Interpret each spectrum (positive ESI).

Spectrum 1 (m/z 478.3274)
{"masses": [57.070, 71.073, 71.086, 86.096, 125.000, 163.015, 181.026, 184.073, 419.255, 478.328], "heights": [11, 5, 5, 100, 25, 30, 6, 15, 12, 83], "annotation": ["C4H9+", "", "C5H11+", "C5H12N+", "C2H6O4P+", "C5H8O4P+", "C5H10O5P+", "C5H15NO4P+", "C21H40O6P+ (loss of C3H9N)", "precursor"]}
Assignment: Likely the lipid LPC 16:0 (C24H50NO7P, [M+H-H2O]+). It comes off at 366 s.

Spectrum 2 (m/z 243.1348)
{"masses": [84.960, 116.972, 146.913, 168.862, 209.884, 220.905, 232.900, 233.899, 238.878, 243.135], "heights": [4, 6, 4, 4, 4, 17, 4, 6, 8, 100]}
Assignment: Ion formula C14H20NaO2+; adduct and structure open. This ion alone may not settle the call. It comes off at 367 s.

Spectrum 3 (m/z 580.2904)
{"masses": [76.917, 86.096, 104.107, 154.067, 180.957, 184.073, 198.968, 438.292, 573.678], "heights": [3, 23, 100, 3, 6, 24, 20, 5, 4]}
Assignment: Fragments with one fitting formula: 104.107 C5H14NO+, 86.096 C5H12N+. Often a marker: 104.107 (choline); isomers are possible. Formula: undetermined. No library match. It comes off at 368 s.

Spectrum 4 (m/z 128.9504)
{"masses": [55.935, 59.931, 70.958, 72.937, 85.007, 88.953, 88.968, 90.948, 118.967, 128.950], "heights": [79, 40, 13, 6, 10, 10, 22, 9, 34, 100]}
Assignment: Reads as inorganic or metal-containing ion. It comes off at 369 s.

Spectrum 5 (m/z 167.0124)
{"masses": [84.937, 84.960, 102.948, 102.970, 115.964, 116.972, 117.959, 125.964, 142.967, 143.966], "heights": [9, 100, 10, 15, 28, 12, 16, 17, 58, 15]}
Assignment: Reads as inorganic or metal-containing ion. It comes off at 371 s.

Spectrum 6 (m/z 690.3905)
{"masses": [86.096, 104.107, 125.000, 127.938, 146.982, 184.073, 309.198, 342.889, 507.327, 629.474], "heights": [31, 19, 4, 3, 5, 100, 3, 3, 7, 3], "annotation": ["C5H12N+", "C5H14NO+", "", "", "C2H5NaO4P+", "", "", "", "C27H48NaO7+", ""]}
Assignment: Ion formula probably C32H62NNaO11P+. This scan alone may not settle the call. It comes off at 372 s.

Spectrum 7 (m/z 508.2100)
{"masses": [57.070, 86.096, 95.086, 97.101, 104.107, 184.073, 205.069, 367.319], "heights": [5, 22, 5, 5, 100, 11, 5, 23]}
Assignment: Ranked ion formulas (unconfirmed): C32H30NO5+ (78% of fragment height). The first would be C32H29NO5 as [M+H]+. Under C32H30NO5+: assigned ions: 104.107 C5H14NO+, 97.101 C7H13+, 95.086 C7H11+, 86.096 C5H12N+, 57.070 C4H9+. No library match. It comes off at 373 s.

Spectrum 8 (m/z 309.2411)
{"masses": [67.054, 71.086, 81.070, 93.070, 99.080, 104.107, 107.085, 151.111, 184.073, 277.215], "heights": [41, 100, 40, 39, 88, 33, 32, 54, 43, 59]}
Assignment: Precursor loses CH4O to 277.215. Fragments with one fitting formula: 151.111 C10H15O+, 107.085 C8H11+, 104.107 C5H14NO+, 99.080 C6H11O+, 93.070 C7H9+, 81.070 C6H9+, 71.086 C5H11+, 67.054 C5H7+. Often a marker: 104.107 (choline); isomers are possible. Formula: undetermined. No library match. It comes off at 373 s.

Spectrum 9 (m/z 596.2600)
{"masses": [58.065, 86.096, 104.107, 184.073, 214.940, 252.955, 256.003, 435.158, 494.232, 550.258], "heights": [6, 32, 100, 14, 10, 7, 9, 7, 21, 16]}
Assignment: Fragments with one fitting formula: 104.107 C5H14NO+, 86.096 C5H12N+, 58.065 C3H8N+. Often a marker: 104.107 (choline); isomers are possible. Formula: undetermined. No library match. It comes off at 373 s.

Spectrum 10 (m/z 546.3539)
{"masses": [60.081, 86.096, 104.107, 125.000, 146.982, 184.073, 340.291, 528.342, 546.354], "heights": [8, 20, 98, 7, 2, 100, 2, 3, 3], "annotation": ["C3H10N+", "C5H12N+", "C5H14NO+", "C2H6O4P+", "", "C5H15NO4P+", "", "", "precursor"]}
Assignment: A weak lead: LPC 20:3, C28H52NO7P, [M+H]+. It comes off at 376 s.

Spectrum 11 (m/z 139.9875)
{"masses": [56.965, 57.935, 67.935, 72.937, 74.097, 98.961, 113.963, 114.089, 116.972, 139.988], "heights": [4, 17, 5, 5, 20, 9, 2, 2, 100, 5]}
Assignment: Reads as inorganic or metal-containing ion. It comes off at 376 s.

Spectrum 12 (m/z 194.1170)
{"masses": [58.065, 71.952, 107.049, 111.968, 112.967, 112.978, 130.967, 135.044, 148.977, 194.117], "heights": [19, 3, 3, 5, 2, 3, 1, 59, 4, 100], "annotation": ["C3H8N+", "", "C7H7O+ (loss of C4H9NO)", "", "", "", "", "C8H7O2+ (loss of C3H9N)", "", "precursor"]}
Assignment: Ion formula C11H16NO2+; adduct and structure open. This scan alone may not settle the call. It comes off at 377 s.
Candidates for C11H16NO2 [M]+, with the chance of each: (4-carboxyphenyl)methyl-trimethylazanium, C[N+](C)(C)Cc1ccc(C(=O)O)cc1 34% | something else 66%

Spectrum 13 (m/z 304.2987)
{"masses": [58.066, 60.886, 75.891, 91.054, 212.237, 229.259, 258.890, 272.790, 304.299], "heights": [14, 2, 2, 61, 29, 3, 3, 3, 100], "annotation": ["C3H8N+", "", "", "C7H7+", "C14H30N+ (loss of C7H8)", "", "", "", "precursor"]}
Assignment: [M]+ of C21H38N; probably Benzododecinium, CCCCCCCCCCCC[N+](C)(C)Cc1ccccc1 or a near isomer. Likely class: Benzene and substituted derivatives. It comes off at 377 s.
Candidates for C21H38N [M]+, with the chance of each: Benzododecinium, CCCCCCCCCCCC[N+](C)(C)Cc1ccccc1 75% | something else 25%

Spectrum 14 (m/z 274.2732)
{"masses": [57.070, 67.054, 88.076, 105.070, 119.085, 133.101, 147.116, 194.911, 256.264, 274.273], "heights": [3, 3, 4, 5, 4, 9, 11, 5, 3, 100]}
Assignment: Ion formula C16H36NO2+; adduct and structure open. It comes off at 377 s.

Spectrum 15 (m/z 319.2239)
{"masses": [116.921, 125.005, 301.213, 319.222], "heights": [6, 5, 34, 100], "annotation": ["", "", "C18H30NaO2+ (loss of H2O)", "precursor"]}
Assignment: Likely formula C18H32O3 ([M+Na]+, ion C18H32NaO3+). It comes off at 378 s.

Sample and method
Organism: Mus musculus
Mass spectrometer: Q Exactive
Preparation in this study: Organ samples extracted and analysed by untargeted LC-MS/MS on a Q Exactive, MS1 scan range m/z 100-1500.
Sex: female
Data set: ABX 3D Mouse Plates 22-28
